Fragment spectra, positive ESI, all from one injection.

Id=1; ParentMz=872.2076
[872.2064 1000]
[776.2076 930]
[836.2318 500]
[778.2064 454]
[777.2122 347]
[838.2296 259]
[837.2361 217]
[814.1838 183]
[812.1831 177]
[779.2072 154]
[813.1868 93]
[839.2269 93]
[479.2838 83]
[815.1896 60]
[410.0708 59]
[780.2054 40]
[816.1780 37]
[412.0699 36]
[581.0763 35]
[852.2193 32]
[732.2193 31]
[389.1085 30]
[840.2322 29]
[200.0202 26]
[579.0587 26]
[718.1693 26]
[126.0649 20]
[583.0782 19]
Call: Neutral losses: HCl to 836.2318, C2H4O2 to 812.1831. No formula scored well. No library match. RT = 1.5 min

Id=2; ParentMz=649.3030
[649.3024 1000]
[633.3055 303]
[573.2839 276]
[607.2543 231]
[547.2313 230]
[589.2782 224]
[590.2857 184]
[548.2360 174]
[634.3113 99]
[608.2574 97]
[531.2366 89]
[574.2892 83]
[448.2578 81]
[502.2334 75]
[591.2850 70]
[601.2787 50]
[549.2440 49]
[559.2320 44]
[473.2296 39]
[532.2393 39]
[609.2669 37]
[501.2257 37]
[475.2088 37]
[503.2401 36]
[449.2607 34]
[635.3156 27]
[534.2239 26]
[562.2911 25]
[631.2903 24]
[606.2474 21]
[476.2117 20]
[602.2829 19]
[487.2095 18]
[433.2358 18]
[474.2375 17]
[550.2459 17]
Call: Tentative composition C38H41N4O6+. Another ion of the same compound would help confirm this. RT = 5.7 min

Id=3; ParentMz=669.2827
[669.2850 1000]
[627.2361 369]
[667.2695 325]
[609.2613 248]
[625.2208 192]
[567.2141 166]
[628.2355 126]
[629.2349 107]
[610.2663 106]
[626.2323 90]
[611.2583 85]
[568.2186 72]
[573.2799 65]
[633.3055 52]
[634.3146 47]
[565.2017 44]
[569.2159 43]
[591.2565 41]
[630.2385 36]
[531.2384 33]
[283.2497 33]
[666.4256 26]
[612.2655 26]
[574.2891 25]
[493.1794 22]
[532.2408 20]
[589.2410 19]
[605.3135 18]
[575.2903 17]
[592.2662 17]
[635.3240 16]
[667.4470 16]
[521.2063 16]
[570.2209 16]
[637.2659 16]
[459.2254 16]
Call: Neutral losses: HCl to 633.3055, C3H6 to 627.2361, C2H4O2 to 609.2613. No formula scored well. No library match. RT = 6.7 min

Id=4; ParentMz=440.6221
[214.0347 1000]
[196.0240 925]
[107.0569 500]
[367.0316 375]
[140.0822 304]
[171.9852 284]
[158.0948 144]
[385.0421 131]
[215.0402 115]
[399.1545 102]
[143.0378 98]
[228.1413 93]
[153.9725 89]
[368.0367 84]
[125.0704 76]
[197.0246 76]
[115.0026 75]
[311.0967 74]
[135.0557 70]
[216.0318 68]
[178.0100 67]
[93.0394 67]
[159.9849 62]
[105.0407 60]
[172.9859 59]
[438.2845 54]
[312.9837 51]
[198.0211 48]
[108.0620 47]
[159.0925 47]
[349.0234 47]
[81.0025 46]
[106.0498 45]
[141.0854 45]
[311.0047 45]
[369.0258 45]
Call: Fragments with one fitting formula: 140.0822 C6H10N3O+, 115.0026 C4H3O4+. No formula scored well. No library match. RT = 2.6 min

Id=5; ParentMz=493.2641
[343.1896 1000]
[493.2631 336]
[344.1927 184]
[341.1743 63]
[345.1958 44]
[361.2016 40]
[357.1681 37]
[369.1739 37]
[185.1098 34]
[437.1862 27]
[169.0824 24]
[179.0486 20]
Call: Ranked ion formulas (unconfirmed): C22H38N4NaO7+ (score 0.09, explains 85%). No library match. RT = 0.9 min

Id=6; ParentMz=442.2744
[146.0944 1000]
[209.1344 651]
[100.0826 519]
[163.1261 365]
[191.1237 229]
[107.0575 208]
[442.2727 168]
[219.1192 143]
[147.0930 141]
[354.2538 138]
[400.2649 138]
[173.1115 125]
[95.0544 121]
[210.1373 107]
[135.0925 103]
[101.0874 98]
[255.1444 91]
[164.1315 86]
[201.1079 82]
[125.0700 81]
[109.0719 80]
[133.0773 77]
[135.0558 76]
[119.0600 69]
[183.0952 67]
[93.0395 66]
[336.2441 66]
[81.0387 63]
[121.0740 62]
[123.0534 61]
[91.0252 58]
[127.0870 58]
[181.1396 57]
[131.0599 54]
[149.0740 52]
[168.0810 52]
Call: Fragments with one fitting formula: 131.0599 C8H7N2+, 127.0870 C6H11N2O+, 119.0600 C7H7N2+. No formula scored well. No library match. RT = 0.9 min

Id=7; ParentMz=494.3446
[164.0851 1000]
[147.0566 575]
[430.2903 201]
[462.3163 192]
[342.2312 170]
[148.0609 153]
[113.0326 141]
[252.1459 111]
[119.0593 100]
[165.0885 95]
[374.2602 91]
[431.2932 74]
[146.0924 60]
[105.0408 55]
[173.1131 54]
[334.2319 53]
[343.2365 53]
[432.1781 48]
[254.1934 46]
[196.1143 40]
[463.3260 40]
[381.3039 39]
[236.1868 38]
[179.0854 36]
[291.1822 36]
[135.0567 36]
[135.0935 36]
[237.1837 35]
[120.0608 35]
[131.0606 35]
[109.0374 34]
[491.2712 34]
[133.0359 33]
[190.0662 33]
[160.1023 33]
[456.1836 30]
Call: Neutral losses: CH4O to 462.3163. Fragments with one fitting formula: 146.0924 C5H12N3O2+. No formula scored well. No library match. RT = 3.2 min

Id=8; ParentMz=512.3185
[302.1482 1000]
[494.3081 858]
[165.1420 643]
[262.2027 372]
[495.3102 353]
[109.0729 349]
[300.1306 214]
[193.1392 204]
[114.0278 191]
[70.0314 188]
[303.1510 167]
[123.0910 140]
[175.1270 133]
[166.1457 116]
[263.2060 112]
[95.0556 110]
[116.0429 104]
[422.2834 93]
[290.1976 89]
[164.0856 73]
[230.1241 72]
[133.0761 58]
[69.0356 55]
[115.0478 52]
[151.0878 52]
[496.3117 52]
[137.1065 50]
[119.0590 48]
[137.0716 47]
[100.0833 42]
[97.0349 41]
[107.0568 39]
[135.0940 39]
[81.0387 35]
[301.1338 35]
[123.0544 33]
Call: Neutral losses: H2O to 494.3081. Fragments with one fitting formula: 133.0761 C8H9N2+. No formula scored well. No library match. RT = 2.8 min

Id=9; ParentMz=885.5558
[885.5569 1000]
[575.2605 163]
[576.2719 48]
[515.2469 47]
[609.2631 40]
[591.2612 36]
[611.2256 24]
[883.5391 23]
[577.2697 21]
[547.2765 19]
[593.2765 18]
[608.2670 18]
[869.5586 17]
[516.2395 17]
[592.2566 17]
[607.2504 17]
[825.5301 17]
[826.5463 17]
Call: Tentative composition C55H73N4O6+. This spectrum alone may not be enough to confirm it. RT = 8.8 min

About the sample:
Organism or sample type: Moorena bouillonii
Mass spectrometer: impact HD
Material: cyanobacterial biomass
Setting: Guam
Extract: dichloromethane-methanol (2:1)
Latitude and longitude as deposited: 13.25 N, 144.65 E
Shrimp association: shrimp
Project: Moorena bouillonii extracts
Tags: Cyanobacterium, Moorena bouillonii
